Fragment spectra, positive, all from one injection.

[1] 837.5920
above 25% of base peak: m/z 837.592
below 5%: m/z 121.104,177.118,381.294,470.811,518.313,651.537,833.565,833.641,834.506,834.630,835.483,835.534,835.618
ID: Best ion formula, uncertain: C42H86NaO14+. Another ion of the same compound would help confirm this. Retention 456 s.

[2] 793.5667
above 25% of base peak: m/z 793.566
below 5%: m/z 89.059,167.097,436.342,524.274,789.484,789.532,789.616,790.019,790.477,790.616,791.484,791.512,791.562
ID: Best ion formula, uncertain: C40H82NaO13+. Another ion of the same compound would help confirm this. Retention 457 s.

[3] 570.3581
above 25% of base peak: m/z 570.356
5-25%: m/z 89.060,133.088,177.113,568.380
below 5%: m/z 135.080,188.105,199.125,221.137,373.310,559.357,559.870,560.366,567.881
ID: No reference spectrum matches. No formula scored well. By mass alone: 135.080 C9H11O+, 89.060 C4H9O2+. Commonly read as 89.060 (polyethylene glycol unit), though other structures fit. Retention 457 s.

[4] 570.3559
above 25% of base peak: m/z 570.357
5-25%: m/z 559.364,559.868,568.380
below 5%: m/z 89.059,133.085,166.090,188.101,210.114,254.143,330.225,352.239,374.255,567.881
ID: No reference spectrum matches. No formula scored well. By mass alone: 89.059 C4H9O2+. Commonly read as 89.059 (polyethylene glycol unit), though other structures fit. Retention 458 s.

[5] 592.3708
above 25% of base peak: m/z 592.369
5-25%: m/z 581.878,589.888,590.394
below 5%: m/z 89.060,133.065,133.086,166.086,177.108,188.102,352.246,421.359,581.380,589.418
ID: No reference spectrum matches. No formula scored well. By mass alone: 133.086 C6H13O3+, 89.060 C4H9O2+. Commonly read as 133.086 (polyethylene glycol unit), 89.060 (polyethylene glycol unit), though other structures fit. Retention 458 s.

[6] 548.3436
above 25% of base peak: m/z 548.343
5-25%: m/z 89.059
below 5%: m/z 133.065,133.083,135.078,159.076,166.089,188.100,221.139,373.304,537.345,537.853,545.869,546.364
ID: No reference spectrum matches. No formula scored well. By mass alone: 159.076 C6H11N2O3+, 89.059 C4H9O2+. Commonly read as 89.059 (polyethylene glycol unit), though other structures fit. Retention 458 s.

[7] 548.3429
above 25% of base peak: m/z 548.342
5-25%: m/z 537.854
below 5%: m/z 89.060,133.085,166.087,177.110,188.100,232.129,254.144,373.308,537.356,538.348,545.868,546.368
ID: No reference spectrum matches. No formula scored well. Retention 459 s.

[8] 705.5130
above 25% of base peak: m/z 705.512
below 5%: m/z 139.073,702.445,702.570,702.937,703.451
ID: Best ion formula, uncertain: C36H74NaO11+. Another ion of the same compound would help confirm this. Retention 459 s.

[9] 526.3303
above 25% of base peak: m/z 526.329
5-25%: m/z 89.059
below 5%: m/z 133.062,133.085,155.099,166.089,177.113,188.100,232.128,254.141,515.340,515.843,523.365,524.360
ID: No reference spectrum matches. No formula scored well. By mass alone: 89.059 C4H9O2+. Commonly read as 89.059 (polyethylene glycol unit), though other structures fit. Retention 460 s.

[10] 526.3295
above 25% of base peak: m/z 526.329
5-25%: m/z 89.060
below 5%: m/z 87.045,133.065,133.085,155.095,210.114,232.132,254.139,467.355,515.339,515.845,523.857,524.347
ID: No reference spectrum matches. No formula scored well. By mass alone: 89.060 C4H9O2+. Commonly read as 89.060 (polyethylene glycol unit), though other structures fit. Retention 460 s.

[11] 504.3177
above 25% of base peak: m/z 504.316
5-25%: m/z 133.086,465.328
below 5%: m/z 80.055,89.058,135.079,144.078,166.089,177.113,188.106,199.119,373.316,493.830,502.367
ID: Best ion formula, uncertain: C25H46NO9+. Retention 460 s.

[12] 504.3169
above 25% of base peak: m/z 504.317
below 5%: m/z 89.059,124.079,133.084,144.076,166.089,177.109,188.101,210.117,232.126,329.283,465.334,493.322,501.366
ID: Best ion formula, uncertain: C25H46NO9+. A better scan would help confirm this. Retention 461 s.

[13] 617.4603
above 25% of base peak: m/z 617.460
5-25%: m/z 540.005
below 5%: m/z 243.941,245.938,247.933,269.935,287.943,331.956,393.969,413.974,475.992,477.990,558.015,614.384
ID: Best ion formula, uncertain: C32H66NaO9+. Another ion of the same compound would help confirm this. Retention 462 s.

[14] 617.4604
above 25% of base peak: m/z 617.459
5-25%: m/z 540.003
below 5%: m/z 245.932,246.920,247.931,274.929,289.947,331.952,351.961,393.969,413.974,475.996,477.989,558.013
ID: Best ion formula, uncertain: C32H66NaO9+. Another ion of the same compound would help confirm this. Retention 464 s.

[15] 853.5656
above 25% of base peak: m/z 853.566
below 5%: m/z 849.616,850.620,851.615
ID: Best ion formula, uncertain: C42H86KO14+. Another ion of the same compound would help confirm this. Retention 464 s.

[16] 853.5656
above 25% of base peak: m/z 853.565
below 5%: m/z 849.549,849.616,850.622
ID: Best ion formula, uncertain: C42H86KO14+. Another ion of the same compound would help confirm this. Retention 465 s.

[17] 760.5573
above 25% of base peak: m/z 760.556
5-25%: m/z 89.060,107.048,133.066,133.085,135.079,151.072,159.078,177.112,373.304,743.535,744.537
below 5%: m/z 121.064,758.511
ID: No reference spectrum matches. No formula scored well. By mass alone: 89.060 C4H9O2+. Commonly read as 89.060 (polyethylene glycol unit), though other structures fit. Retention 467 s.

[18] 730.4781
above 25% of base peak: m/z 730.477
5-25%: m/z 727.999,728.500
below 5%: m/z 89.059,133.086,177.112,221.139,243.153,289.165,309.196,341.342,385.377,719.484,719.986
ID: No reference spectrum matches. No formula scored well. By mass alone: 133.086 C6H13O3+, 89.059 C4H9O2+. Retention 474 s.

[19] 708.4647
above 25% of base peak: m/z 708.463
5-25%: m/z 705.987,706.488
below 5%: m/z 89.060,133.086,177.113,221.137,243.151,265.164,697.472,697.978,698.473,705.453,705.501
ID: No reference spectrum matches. No formula scored well. By mass alone: 133.086 C6H13O3+, 89.060 C4H9O2+. Retention 475 s.

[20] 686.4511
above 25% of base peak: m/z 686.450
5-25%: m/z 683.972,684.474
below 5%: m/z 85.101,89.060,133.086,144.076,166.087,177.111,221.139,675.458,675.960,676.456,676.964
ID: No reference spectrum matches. No formula scored well. By mass alone: 133.086 C6H13O3+, 89.060 C4H9O2+. Retention 476 s.

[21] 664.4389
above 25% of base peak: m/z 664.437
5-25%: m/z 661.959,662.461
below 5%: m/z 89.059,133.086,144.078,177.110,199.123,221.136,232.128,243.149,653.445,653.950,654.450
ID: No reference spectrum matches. No formula scored well. By mass alone: 133.086 C6H13O3+, 89.059 C4H9O2+. Commonly read as 133.086 (polyethylene glycol unit), 89.059 (polyethylene glycol unit), though other structures fit. Retention 477 s.

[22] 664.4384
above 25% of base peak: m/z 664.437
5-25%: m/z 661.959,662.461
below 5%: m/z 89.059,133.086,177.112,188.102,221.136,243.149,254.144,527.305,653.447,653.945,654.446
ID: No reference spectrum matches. No formula scored well. By mass alone: 133.086 C6H13O3+, 89.059 C4H9O2+. Commonly read as 133.086 (polyethylene glycol unit), 89.059 (polyethylene glycol unit), though other structures fit. Retention 477 s.

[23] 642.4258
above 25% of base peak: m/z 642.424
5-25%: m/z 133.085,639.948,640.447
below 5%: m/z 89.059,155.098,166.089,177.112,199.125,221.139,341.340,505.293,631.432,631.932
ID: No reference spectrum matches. No formula scored well. By mass alone: 89.059 C4H9O2+. Commonly read as 89.059 (polyethylene glycol unit), though other structures fit. Retention 477 s.

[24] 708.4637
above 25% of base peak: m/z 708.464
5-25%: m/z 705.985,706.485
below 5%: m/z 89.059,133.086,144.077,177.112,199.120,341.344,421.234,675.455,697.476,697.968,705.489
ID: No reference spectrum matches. No formula scored well. By mass alone: 133.086 C6H13O3+, 89.059 C4H9O2+. Commonly read as 89.059 (polyethylene glycol unit), though other structures fit. Retention 478 s.

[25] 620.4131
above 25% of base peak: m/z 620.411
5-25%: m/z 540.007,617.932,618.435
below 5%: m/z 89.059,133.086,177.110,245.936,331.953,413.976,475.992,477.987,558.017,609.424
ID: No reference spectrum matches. No formula scored well. By mass alone: 133.086 C6H13O3+, 89.059 C4H9O2+. Commonly read as 133.086 (polyethylene glycol unit), 89.059 (polyethylene glycol unit), though other structures fit. Retention 478 s.

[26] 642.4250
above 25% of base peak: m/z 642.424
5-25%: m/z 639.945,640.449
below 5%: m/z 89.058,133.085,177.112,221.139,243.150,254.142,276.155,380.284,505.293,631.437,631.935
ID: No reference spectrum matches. No formula scored well. Retention 479 s.

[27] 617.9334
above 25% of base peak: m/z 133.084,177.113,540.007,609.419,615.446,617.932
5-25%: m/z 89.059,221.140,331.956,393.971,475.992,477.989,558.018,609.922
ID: Reads as inorganic or metal-containing ion. A better scan would help confirm this. Retention 479 s.

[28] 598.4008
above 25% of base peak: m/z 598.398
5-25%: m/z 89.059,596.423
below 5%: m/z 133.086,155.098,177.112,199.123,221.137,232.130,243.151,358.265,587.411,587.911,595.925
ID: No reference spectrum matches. No formula scored well. By mass alone: 89.059 C4H9O2+. Commonly read as 89.059 (polyethylene glycol unit), though other structures fit. Retention 479 s.

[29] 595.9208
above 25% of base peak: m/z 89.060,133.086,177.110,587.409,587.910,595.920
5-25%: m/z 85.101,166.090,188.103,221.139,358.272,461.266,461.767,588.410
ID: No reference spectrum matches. No formula scored well. By mass alone: 133.086 C6H13O3+, 89.060 C4H9O2+, 85.101 C6H13+. Commonly read as 133.086 (polyethylene glycol unit), 89.060 (polyethylene glycol unit), though other structures fit. Retention 480 s.
